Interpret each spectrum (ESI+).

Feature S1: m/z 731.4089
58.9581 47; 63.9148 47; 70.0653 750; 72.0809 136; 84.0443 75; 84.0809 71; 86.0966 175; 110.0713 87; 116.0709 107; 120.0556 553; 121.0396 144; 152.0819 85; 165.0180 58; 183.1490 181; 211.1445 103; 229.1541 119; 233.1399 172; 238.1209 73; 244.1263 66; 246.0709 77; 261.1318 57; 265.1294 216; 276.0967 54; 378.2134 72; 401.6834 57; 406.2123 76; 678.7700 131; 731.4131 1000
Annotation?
Low-mass fragments fit 152.0819 C7H10N3O+, 120.0556 C6H6N3+, 116.0709 C5H10NO2+, 110.0713 C5H8N3+, 86.0966 C5H12N+, 84.0809 C5H10N+, 84.0443 C4H6NO+, 72.0809 C4H10N+, 70.0653 C4H8N+. Often a marker: 86.0966 (leucine or isoleucine immonium), 70.0653 (proline immonium); isomers are possible. RT = 296 s

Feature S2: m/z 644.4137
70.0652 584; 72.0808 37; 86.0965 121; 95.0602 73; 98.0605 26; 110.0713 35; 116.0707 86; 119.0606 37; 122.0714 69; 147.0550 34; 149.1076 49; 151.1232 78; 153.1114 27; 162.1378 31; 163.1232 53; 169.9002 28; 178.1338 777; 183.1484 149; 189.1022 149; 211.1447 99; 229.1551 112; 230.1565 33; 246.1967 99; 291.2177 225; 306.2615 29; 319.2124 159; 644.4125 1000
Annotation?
Low-mass fragments fit 163.1232 C10H15N2+, 151.1232 C9H15N2+, 149.1076 C9H13N2+, 122.0714 C6H8N3+, 116.0707 C5H10NO2+, 95.0602 C5H7N2+, 86.0965 C5H12N+, 70.0652 C4H8N+. Often a marker: 86.0965 (leucine or isoleucine immonium), 70.0652 (proline immonium); isomers are possible. RT = 299 s

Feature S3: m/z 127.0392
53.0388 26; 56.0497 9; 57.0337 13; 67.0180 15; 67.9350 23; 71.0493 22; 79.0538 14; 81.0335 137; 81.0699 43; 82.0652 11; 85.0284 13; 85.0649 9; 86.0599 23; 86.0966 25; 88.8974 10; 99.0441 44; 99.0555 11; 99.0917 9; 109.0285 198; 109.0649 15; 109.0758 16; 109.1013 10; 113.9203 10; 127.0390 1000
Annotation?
Precursor loses H2O to 109.0285, CO to 99.0441, CH2O2 to 81.0335, C2H2O3 to 53.0388. Low-mass fragments fit 109.0285 C6H5O2+, 99.0441 C5H7O2+, 85.0284 C4H5O2+, 81.0335 C5H5O+, 79.0538 C6H7+, 71.0493 C4H7O+, 67.0180 C4H3O+, 57.0337 C3H5O+, 53.0388 C4H5+. RT = 309 s

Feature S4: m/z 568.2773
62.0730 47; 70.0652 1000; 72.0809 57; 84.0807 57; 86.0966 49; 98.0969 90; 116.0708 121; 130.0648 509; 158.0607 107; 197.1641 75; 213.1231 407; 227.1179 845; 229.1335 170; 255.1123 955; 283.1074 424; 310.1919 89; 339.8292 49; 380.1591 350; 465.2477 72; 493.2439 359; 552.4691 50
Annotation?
Precursor loses C2H5NO2 to 493.2439. Low-mass fragments fit 130.0648 C9H8N+, 116.0708 C5H10NO2+, 98.0969 C6H12N+, 84.0807 C5H10N+, 72.0809 C4H10N+, 70.0652 C4H8N+. Often a marker: 130.0648 (indole methylene), 70.0652 (proline immonium); isomers are possible. RT = 308 s

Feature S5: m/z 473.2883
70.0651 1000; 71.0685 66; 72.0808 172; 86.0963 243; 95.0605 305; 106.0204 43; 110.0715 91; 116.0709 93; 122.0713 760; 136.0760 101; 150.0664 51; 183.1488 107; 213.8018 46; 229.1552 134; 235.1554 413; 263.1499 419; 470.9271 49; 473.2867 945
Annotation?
Low-mass fragments fit 136.0760 C8H10NO+, 122.0713 C6H8N3+, 116.0709 C5H10NO2+, 110.0715 C5H8N3+, 95.0605 C5H7N2+, 86.0963 C5H12N+, 72.0808 C4H10N+, 70.0651 C4H8N+. Often a marker: 86.0963 (leucine or isoleucine immonium), 70.0651 (proline immonium); isomers are possible. RT = 289 s

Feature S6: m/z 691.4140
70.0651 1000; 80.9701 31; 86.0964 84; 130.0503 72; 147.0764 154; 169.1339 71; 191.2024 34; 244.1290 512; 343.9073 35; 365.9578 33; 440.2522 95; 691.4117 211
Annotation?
Low-mass fragments fit 169.1339 C9H17N2O+, 147.0764 C5H11N2O3+, 130.0503 C5H8NO3+, 86.0964 C5H12N+, 70.0651 C4H8N+. Often a marker: 70.0651 (proline immonium); isomers are possible. RT = 312 s

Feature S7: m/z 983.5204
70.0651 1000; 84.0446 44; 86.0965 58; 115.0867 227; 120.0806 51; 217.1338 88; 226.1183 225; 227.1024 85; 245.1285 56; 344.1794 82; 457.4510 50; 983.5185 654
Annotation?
Low-mass fragments fit 120.0806 C8H10N+, 115.0867 C5H11N2O+, 86.0965 C5H12N+, 70.0651 C4H8N+. Often a marker: 70.0651 (proline immonium); isomers are possible. RT = 281 s

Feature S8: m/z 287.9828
68.9971 90 (C3HO2+); 111.0075 57 (C5H3O3+); 127.0388 707 (C6H7O3+); 159.0679 104; 161.0709 208; 161.9506 1000 (C5H2Cl2NO+); 172.0754 54; 203.9610 65 (C7H4Cl2NO2+ (loss of C4H4O2)); 224.1181 113; 242.1282 221; 245.9733 62; 269.2936 31; 270.1845 332
Identity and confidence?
Likely formula C11H7Cl2NO4 ([M+H]+, ion C11H8Cl2NO4+). Class: Organooxygen compounds. RT = 311 s.
Candidates for C11H7Cl2NO4 [M+H]+, with the chance of each: O=C(c1cc(Cl)c(Cl)[nH]1)c1c(O)cc(O)cc1O (in silico): 7%; O=C(c1cc(Cl)c(Cl)[nH]1)c1ccc(O)c(O)c1O: 3%; something else: 90%

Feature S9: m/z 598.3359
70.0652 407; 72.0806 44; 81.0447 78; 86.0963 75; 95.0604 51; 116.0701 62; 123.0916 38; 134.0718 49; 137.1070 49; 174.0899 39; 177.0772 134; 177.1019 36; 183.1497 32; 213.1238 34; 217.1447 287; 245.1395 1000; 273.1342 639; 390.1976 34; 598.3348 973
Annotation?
Low-mass fragments fit 116.0701 C5H10NO2+, 95.0604 C5H7N2+, 86.0963 C5H12N+, 81.0447 C4H5N2+, 70.0652 C4H8N+. Often a marker: 70.0652 (proline immonium); isomers are possible. RT = 287 s

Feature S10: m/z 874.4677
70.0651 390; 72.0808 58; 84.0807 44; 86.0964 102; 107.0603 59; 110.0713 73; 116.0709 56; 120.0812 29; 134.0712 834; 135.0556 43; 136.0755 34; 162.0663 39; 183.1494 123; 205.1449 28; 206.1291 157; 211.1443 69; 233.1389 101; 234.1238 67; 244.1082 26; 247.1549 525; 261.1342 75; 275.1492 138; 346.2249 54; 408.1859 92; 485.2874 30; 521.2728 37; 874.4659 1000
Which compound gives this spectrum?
Low-mass fragments fit 134.0712 C7H8N3+, 116.0709 C5H10NO2+, 110.0713 C5H8N3+, 107.0603 C6H7N2+, 86.0964 C5H12N+, 84.0807 C5H10N+, 72.0808 C4H10N+, 70.0651 C4H8N+. Often a marker: 70.0651 (proline immonium); isomers are possible. RT = 293 s

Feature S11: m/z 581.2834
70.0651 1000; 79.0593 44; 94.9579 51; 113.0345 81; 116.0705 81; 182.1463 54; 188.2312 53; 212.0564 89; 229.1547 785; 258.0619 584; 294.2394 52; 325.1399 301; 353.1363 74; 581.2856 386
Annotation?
Low-mass fragments fit 116.0705 C5H10NO2+, 113.0345 C4H5N2O2+, 70.0651 C4H8N+. Often a marker: 70.0651 (proline immonium); isomers are possible. RT = 313 s

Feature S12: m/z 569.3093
69.0448 41 (C3H5N2+); 70.0652 1000 (C4H8N+); 71.0685 31; 116.0703 31; 130.0652 75 (C9H8N+); 139.0866 32; 166.0974 198 (C8H12N3O+); 194.0920 46 (C9H12N3O2+); 213.1236 43 (C10H17N2O3+); 227.1177 86 (C14H15N2O+); 228.1214 70; 229.1544 470 (C11H21N2O3+); 255.1124 97 (C15H15N2O2+); 256.1153 89; 283.1076 42 (C16H15N2O3+); 381.1629 59; 494.2469 98; 542.2980 47 (C28H40N5O6+ (loss of HCN)); 569.3101 288 (C29H41N6O6+ (precursor))
Which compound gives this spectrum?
Tentative composition C29H41N6O6+. RT = 307 s

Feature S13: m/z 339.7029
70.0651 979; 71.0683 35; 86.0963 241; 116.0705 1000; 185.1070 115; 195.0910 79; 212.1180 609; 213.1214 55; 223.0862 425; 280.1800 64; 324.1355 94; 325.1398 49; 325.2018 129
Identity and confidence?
Low-mass fragments fit 116.0705 C5H10NO2+, 86.0963 C5H12N+, 70.0651 C4H8N+. Often a marker: 86.0963 (leucine or isoleucine immonium), 70.0651 (proline immonium); isomers are possible. RT = 310 s

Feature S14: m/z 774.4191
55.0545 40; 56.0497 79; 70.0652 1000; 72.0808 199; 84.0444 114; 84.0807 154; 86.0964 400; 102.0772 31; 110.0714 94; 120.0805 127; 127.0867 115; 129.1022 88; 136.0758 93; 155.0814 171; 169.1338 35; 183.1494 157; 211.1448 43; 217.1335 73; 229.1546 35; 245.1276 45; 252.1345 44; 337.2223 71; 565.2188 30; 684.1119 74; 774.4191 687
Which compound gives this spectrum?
Low-mass fragments fit 155.0814 C7H11N2O2+, 136.0758 C8H10NO+, 129.1022 C6H13N2O+, 127.0867 C6H11N2O+, 120.0805 C8H10N+, 110.0714 C5H8N3+, 86.0964 C5H12N+, 84.0807 C5H10N+, 84.0444 C4H6NO+, 72.0808 C4H10N+, 70.0652 C4H8N+, 56.0497 C3H6N+. Often a marker: 86.0964 (leucine or isoleucine immonium), 84.0807 (lysine or pipecolate immonium), 70.0652 (proline immonium); isomers are possible. RT = 299 s

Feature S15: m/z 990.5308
70.0651 1000 (C4H8N+); 72.0808 74 (C4H10N+); 86.0963 116 (C5H12N+); 94.9514 35; 127.0873 149 (C6H11N2O+); 136.0757 145 (C8H10NO+); 155.0815 218 (C7H11N2O2+); 183.1493 257 (C10H19N2O+); 211.1440 58 (C11H19N2O2+); 217.1337 96 (C13H17N2O+); 240.1703 77 (C12H22N3O2+); 245.1292 54 (C14H17N2O2+); 252.1342 66 (C12H18N3O3+); 268.1661 38; 283.0206 32; 328.3776 34; 337.2233 120 (C17H29N4O3+); 365.2168 45 (C17H33O8+); 382.0101 33; 401.4702 37; 403.7355 36; 580.1835 35; 847.3911 39; 990.5315 625 (C50H72N9O12+ (precursor))
What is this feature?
Likely formula C50H71N9O12 ([M+H]+, ion C50H72N9O12+). RT = 281 s

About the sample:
Species: Pseudomonas aeruginosa
Acquired on: Q Exactive
Sample: medium: Lysogeny Broth (LB); health: cystic fibrosis clinical isolate; strain: isolate VVP3; extract: methanol; material: culture
Data set: P aeruginosa specialized metabolome
